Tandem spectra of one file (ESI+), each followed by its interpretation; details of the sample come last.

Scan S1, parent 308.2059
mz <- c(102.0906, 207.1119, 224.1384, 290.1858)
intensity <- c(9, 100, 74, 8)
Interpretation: No formula scored well. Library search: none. RT 7.1 min.

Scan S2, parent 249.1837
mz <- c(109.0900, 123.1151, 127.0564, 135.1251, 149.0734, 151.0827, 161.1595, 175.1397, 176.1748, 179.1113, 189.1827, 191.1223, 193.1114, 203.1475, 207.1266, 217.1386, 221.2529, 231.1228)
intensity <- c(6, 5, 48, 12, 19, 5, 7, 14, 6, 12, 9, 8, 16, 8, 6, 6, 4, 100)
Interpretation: Ion formula C16H25O2+; adduct and structure open. This scan alone may not settle the call. Much of the strong signal is not assigned to this ion. RT 8.7 min.

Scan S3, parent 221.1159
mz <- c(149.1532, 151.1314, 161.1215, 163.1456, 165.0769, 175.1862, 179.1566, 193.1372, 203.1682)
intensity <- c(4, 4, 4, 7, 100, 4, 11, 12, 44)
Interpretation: Ion formula probably C13H17O3+. This scan alone may not settle the call. Much of the strong signal is not assigned to this ion. RT 8.2 min.

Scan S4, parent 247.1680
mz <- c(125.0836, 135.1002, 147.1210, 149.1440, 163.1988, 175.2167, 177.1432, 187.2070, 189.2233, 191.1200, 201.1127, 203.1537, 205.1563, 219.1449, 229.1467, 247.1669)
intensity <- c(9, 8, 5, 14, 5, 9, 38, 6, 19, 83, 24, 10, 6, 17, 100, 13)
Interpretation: Ion formula C16H23O2+; adduct and structure open. This scan alone may not settle the call. Much of the strong signal is not assigned to this ion. RT 7.6 min.

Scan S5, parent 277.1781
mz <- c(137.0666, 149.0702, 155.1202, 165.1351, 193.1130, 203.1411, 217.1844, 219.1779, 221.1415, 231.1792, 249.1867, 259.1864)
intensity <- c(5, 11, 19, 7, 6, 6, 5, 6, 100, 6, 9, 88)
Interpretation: Ion formula C17H25O3+; adduct and structure open. This scan alone may not settle the call. Much of the strong signal is not assigned to this ion. RT 7.9 min.

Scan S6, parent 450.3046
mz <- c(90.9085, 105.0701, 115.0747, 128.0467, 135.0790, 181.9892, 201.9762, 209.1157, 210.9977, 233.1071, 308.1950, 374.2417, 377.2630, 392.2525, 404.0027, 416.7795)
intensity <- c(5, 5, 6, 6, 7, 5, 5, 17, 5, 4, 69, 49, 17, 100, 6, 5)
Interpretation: No formula scored well. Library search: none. RT 8.5 min.

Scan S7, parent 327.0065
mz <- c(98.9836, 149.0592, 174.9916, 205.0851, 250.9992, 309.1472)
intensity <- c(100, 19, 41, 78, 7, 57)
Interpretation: Likely formula C9H18Cl3O4P ([M+H]+, ion C9H19Cl3O4P+). RT 8.2 min.

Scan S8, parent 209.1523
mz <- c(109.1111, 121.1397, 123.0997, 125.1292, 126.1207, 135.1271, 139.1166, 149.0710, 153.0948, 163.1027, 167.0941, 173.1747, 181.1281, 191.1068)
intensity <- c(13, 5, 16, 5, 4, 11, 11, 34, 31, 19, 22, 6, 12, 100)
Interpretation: Ion formula C13H21O2+; adduct and structure open. This scan alone may not settle the call. Much of the strong signal is not assigned to this ion. RT 8.6 min.

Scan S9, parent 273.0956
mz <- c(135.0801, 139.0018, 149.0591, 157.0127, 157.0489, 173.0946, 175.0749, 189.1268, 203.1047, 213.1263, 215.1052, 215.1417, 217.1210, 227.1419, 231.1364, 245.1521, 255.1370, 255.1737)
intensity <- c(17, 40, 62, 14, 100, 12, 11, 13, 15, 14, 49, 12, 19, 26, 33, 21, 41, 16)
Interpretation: Fragments with one fitting formula: 157.0127 C6H5O5+, 135.0801 C9H11O+. No formula scored well. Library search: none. RT 7.3 min.

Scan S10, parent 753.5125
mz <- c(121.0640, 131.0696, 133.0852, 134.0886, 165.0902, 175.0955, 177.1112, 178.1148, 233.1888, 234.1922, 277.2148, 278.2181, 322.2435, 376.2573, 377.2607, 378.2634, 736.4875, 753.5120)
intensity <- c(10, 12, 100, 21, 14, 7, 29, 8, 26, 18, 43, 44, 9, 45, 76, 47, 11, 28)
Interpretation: Possibly a dimer of the ion at 377.2607. Precursor loses NH3 to 736.4875. Fragments with one fitting formula: 131.0696 C6H11O3+. No formula scored well. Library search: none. RT 8.1 min.

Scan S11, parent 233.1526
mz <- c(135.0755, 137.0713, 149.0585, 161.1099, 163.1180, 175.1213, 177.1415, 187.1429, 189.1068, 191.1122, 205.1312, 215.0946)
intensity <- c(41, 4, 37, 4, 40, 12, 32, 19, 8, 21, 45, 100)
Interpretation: Ion formula C15H21O2+; adduct and structure open. This scan alone may not settle the call. Much of the strong signal is not assigned to this ion. RT 7.8 min.

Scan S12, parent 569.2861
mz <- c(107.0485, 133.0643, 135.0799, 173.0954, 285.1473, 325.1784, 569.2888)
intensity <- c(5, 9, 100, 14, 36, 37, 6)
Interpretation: [M+H]+ of C36H40O6; a weak lead is CC(C)(c1ccc(O)cc1)c1ccc(OCC(O)COc2ccc(C(C)(C)c3ccc(OCC4CO4)cc3)cc2)cc1 or something close to it. Likely class: Benzene and substituted derivatives. RT 7.8 min.
Ranked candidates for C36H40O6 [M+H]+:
- 0.30 CC1(C)c2ccc(cc2)OCC(O)COc2ccc(cc2)C(C)(C)c2ccc(cc2)OCC(O)COc2ccc1cc2
- 0.25 CC(C)(c1ccc(O)cc1)c1ccc(OCC(O)COc2ccc(C(C)(C)c3ccc(OCC4CO4)cc3)cc2)cc1
- 0.45 something else
Peak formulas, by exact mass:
- 107.0485 C7H7O+
- 133.0643 C9H9O+
- 135.0799 C9H11O+
- 173.0954 C12H13O+
- 285.1473 C18H21O3+
- 325.1784 C21H25O3+
- 569.2888 C36H41O6+ precursor

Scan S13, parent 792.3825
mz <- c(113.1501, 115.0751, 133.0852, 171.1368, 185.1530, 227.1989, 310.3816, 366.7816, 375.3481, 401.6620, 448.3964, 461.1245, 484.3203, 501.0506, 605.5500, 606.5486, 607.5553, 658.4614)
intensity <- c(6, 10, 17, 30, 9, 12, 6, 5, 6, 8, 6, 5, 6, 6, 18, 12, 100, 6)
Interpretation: Fragments with one fitting formula: 133.0852 C6H13O3+, 115.0751 C6H11O2+. Commonly read as 133.0852 (polyethylene glycol unit), though other structures fit. No formula scored well. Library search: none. RT 7.6 min.

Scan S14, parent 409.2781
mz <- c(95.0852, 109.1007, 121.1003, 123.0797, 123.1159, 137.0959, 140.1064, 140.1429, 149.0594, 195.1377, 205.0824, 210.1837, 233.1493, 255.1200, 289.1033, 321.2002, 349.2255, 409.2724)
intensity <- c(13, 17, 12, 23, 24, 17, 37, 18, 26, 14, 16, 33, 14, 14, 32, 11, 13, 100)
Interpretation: Fragments with one fitting formula: 140.1429 C9H18N+, 140.1064 C8H14NO+, 137.0959 C9H13O+, 123.1159 C9H15+, 121.1003 C9H13+, 109.1007 C8H13+, 95.0852 C7H11+. No formula scored well. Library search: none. RT 8.0 min.

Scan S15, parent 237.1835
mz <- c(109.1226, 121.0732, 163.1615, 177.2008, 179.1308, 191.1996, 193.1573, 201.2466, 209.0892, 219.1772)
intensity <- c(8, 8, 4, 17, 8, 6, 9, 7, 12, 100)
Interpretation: Ion formula probably C15H25O2+. Much of the strong signal is not assigned to this ion. RT 7.6 min.

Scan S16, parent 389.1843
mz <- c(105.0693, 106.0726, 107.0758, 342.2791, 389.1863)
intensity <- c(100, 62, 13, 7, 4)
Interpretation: Fragments with one fitting formula: 105.0693 C8H9+. Formula candidates: C24H25N2O3+ (score 0.44, explains 57%). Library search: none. RT 7.5 min.

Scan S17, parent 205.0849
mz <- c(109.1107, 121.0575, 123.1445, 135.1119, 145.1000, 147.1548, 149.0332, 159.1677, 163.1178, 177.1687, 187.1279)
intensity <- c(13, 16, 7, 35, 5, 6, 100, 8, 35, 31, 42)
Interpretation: Ion formula C12H13O3+; adduct and structure open. This scan alone may not settle the call. Much of the strong signal is not assigned to this ion. RT 8.0 min.

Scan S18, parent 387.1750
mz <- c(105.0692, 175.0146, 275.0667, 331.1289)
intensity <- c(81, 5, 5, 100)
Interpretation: Fragments with one fitting formula: 105.0692 C8H9+. No formula scored well. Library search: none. RT 8.0 min.

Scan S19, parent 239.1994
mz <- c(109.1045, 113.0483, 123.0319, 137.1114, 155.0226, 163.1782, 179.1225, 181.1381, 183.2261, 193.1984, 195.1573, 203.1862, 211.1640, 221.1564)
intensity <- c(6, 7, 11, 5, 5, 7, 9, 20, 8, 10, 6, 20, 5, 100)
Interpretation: Ion formula C15H27O2+; adduct and structure open. This scan alone may not settle the call. Much of the strong signal is not assigned to this ion. RT 8.1 min.

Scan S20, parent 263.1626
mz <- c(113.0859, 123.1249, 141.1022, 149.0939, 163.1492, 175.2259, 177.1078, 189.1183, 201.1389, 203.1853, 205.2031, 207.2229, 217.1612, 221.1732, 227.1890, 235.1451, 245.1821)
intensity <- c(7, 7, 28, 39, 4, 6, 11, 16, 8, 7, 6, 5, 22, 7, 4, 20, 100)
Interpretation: Ion formula probably C16H23O3+. This scan alone may not settle the call. Much of the strong signal is not assigned to this ion. RT 7.2 min.

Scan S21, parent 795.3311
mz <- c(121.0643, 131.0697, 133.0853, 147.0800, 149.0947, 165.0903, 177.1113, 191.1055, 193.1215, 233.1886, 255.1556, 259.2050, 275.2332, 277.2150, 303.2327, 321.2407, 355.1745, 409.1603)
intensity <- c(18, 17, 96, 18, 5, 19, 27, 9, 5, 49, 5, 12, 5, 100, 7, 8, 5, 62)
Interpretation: Ion formula probably C44H52NaO12+. RT 7.6 min.
Peak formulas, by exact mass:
- 121.0643 C8H9O+
- 131.0697 C6H11O3+
- 147.0800 C10H11O+
- 149.0947 C10H13O+
- 165.0903 C10H13O2+
- 191.1055 C12H15O2+
- 193.1215 C12H17O2+
- 233.1886 C16H25O+
- 255.1556 C12H24NaO4+
- 259.2050 C18H27O+
- 275.2332 C17H32NaO+
- 277.2150 C18H29O2+
- 321.2407 C20H33O3+
- 355.1745 C18H27O7+
- 409.1603 C22H26NaO6+

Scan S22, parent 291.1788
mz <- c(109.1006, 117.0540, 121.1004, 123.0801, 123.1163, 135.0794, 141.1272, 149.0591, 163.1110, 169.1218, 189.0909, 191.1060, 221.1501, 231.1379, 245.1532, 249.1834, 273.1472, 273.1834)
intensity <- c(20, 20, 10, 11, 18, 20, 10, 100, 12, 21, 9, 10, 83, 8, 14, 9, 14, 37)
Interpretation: Fragments with one fitting formula: 169.1218 C10H17O2+, 163.1110 C11H15O+, 141.1272 C9H17O+, 123.1163 C9H15+, 123.0801 C8H11O+, 121.1004 C9H13+, 117.0540 C5H9O3+, 109.1006 C8H13+. No formula scored well. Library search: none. RT 7.9 min.

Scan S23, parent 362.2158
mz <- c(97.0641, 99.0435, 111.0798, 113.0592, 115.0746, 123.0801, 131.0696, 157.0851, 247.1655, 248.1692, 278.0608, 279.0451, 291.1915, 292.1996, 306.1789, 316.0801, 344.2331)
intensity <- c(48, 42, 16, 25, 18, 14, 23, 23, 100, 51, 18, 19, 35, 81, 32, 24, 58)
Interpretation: Ion formula probably C17H32NO7+. The call may need more than this one scan. RT 7.4 min.

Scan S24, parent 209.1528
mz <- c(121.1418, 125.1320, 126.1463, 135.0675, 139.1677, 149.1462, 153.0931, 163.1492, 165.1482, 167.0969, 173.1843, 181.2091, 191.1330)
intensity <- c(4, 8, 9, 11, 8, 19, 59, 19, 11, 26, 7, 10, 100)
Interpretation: Ion formula C13H21O2+; adduct and structure open. This scan alone may not settle the call. Much of the strong signal is not assigned to this ion. RT 7.3 min.

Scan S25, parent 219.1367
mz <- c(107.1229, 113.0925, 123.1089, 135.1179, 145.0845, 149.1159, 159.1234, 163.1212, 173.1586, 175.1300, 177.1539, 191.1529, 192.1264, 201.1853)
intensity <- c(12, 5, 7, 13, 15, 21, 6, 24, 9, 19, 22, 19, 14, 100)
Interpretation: Ion formula C14H19O2+; adduct and structure open. This scan alone may not settle the call. Much of the strong signal is not assigned to this ion. RT 7.6 min.

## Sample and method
Organism or sample type: Homo sapiens
Acquired on: LTQ Orbitrap Velos
Study design: Primary human microvascular endothelial cells were infected with icMERS-CoV or mock-treated, and lipids were profiled over a 0 to 48 h time course. The design compares infected cells with time-matched mock controls to capture the host lipidome response.
Time: 48 h
Method: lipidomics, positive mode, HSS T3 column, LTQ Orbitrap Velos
Treatment: icMERS-CoV infection
Material: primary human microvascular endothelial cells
Extract: MPLEx chloroform phase (lipids)
Study: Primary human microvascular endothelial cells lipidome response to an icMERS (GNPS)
